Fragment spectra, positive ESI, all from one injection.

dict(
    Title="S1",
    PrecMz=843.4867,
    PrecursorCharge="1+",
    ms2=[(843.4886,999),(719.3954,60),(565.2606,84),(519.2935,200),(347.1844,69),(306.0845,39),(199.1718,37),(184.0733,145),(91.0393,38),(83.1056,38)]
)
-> Low-mass fragments fit 91.0393 C3H7O3+. RT = 332 s

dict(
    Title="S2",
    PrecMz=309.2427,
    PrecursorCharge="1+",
    ms2=[(277.2163,999,"C18H29O2+ loss of CH4O"),(161.1331,225,"C12H17+ loss of C7H16O3"),(151.1116,290,"C10H15O+ loss of C9H18O2"),(147.1170,209,"C11H15+ loss of C8H18O3"),(107.0858,225,"C8H11+"),(105.0700,219,"C8H9+"),(95.0492,221,"C6H7O+"),(93.0700,240,"C7H9+"),(81.0702,249,"C6H9+"),(79.0544,198,"C6H7+")]
)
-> Likely the lipid FA 18:3;O methyl ester (C19H32O3, [M+H]+). Estimated probability 0.75. RT = 334 s

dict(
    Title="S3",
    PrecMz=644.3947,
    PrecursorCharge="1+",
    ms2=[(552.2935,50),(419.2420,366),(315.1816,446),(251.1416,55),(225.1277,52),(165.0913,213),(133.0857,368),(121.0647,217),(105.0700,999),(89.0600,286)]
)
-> Low-mass fragments fit 121.0647 C8H9O+, 105.0700 C8H9+, 89.0600 C4H9O2+. RT = 331 s

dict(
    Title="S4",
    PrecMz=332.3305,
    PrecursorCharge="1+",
    ms2=[(332.3315,999,"C23H42N+ (precursor)"),(240.2688,237,"C16H34N+ loss of C7H8"),(91.0543,384,"C7H7+")]
)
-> [M]+ of C23H42N; a weak lead is Benzyl-dimethyl-tetradecylammonium, CCCCCCCCCCCCCC[N+](C)(C)Cc1ccccc1 or something close to it. Estimated probability 0.63. RT = 337 s.
Candidates for C23H42N [M]+, with the chance of each: Benzyl-dimethyl-tetradecylammonium, CCCCCCCCCCCCCC[N+](C)(C)Cc1ccccc1, p=63%; not listed, p=37%

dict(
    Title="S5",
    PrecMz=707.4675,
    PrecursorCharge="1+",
    ms2=[(595.4727,999,"C39H63O4+ loss of CH5O4P"),(261.2216,259,"C18H29O+"),(135.1170,185,"C10H15+"),(121.1011,296),(107.0857,231,"C8H11+"),(95.0855,321,"C7H11+"),(93.0700,335,"C7H9+"),(91.0544,173,"C7H7+"),(81.0699,279,"C6H9+"),(79.0545,244,"C6H7+")]
)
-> Ion C40H68O8P+, likely [M+H]+ of C40H67O8P; structure open. Estimated probability 0.86. RT = 335 s.
Candidates for C40H67O8P [M+H]+, with the chance of each: CCC=CCC=CCC=CCCCCCCCC(=O)OCC(COP(=O)(O)OC)OC(=O)CCCCCCCC=CCC=CCC=CCC, p=30%; CCC=CCC=CCC=CCCCCCCCCCC(=O)OC(COC(=O)CCCCCC=CCC=CCC=CCC)COP(=O)(O)OC, p=4%; CCC=CCC=CCC=CCC=CCCCCCC(=O)OC(COC(=O)CCCCCCCC=CCC=CCCCC)COP(=O)(O)OC (in silico), p=4%; not listed, p=62%

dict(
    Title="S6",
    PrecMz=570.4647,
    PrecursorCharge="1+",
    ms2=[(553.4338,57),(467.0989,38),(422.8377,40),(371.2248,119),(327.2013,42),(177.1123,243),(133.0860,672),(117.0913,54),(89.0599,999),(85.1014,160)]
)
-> Low-mass fragments fit 133.0860 C6H13O3+, 117.0913 C6H13O2+, 89.0599 C4H9O2+, 85.1014 C6H13+. RT = 334 s

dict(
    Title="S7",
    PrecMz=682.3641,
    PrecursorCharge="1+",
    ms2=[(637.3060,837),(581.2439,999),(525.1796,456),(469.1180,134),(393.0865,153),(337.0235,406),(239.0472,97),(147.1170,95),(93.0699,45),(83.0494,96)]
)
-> Losses from the precursor: C2H7N to 637.3060. Low-mass fragments fit 147.1170 C11H15+, 83.0494 C5H7O+. Ranked ion formulas (unconfirmed): C35H58NO8P2+ 0.24. RT = 338 s

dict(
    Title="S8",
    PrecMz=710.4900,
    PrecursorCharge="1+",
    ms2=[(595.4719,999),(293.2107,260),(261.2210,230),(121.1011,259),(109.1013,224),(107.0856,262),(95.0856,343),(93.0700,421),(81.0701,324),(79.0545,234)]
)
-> Low-mass fragments fit 109.1013 C8H13+, 107.0856 C8H11+, 95.0856 C7H11+, 93.0700 C7H9+, 81.0701 C6H9+, 79.0545 C6H7+. Ranked ion formulas (unconfirmed): C45H64N3O4+ 0.11. RT = 337 s

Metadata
Source: Cucumis melo
Instrument: Q Exactive
Study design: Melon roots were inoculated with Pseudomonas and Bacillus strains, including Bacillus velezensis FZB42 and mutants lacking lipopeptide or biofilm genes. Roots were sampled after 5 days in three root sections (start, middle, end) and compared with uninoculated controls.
Run details: treatment: uninoculated control; material: root, start section; time: 5 days
Title: bacterized roots
Tags: Bacterized melon roots
